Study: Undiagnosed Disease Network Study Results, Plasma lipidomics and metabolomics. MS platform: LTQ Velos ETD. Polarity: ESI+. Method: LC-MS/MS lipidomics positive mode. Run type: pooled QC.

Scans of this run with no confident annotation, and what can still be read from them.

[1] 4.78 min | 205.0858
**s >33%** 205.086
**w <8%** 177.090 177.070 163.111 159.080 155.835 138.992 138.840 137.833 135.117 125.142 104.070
Tentative composition C12H13O3+. This scan alone may not settle the call.

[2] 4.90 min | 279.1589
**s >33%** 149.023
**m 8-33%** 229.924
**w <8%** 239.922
C16H23O4+; most likely C16H22O4 as [M+H]+. No structure assigned. This scan alone may not settle the call. Confidence 0.80.
Peak formulas, by exact mass: m/z 149.023 C8H5O3+
Chance of each structure for C16H22O4 [M+H]+: Dibutyl phthalate, CCCCOC(=O)c1ccccc1C(=O)OCCCC 0.29 | Diisobutyl phthalate, CC(C)COC(=O)c1ccccc1C(=O)OCC(C)C 0.07 | Octyl hydrogen phthalate, CCCCCCCCOC(=O)c1ccccc1C(=O)O 0.06 | not listed 0.58

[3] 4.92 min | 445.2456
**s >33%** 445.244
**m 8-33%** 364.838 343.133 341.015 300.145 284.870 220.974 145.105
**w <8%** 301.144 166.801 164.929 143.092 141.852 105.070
By mass alone: 143.092 C5H11N4O+, 105.070 C8H9+. No confident formula. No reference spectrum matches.

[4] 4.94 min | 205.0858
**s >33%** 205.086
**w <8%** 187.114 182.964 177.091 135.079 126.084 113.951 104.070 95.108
Tentative composition C12H13O3+. This scan alone may not settle the call.

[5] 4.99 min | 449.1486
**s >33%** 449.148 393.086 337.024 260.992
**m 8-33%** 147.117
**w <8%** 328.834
Precursor loses C4H8 to 393.086. Candidate ion formulas, none certain: C20H25N4O6S+, score 0.61. Top candidate: [M+H]+ of C20H24N4O6S. Assuming C20H25N4O6S+: main product ions: 393.086 C16H17N4O6S+, 337.024 C12H9N4O6S+, 260.992 C6H5N4O6S+, 147.117 C11H15+. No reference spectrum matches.

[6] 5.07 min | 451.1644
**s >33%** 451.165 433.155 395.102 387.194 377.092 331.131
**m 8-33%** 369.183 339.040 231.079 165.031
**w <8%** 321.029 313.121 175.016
Precursor loses H2O to 433.155, C4H8 to 395.102. Candidate ion formulas, none certain: C19H33O8P2+, score 0.45. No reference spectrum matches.

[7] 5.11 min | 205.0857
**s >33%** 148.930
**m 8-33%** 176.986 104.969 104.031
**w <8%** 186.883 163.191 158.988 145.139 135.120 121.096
Tentative composition C12H13O3+. This scan alone may not settle the call. Much of the strong signal is not assigned to this ion.

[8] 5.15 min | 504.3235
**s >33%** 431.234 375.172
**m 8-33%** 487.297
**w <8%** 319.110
Tentative composition C29H47NO4P+. Confidence 0.59.
Peak formulas, by exact mass: m/z 319.110 C17H20O4P+ | m/z 375.172 C21H28O4P+ | m/z 431.234 C25H36O4P+ | m/z 487.297 C29H44O4P+
Chance of each structure for C29H43O4P [M+NH4]+: CC(C)(C)c1cc2c(c(C(C)(C)C)c1)OP(=O)(O)Oc1c(cc(C(C)(C)C)cc1C(C)(C)C)C2 0.47 | not listed 0.53
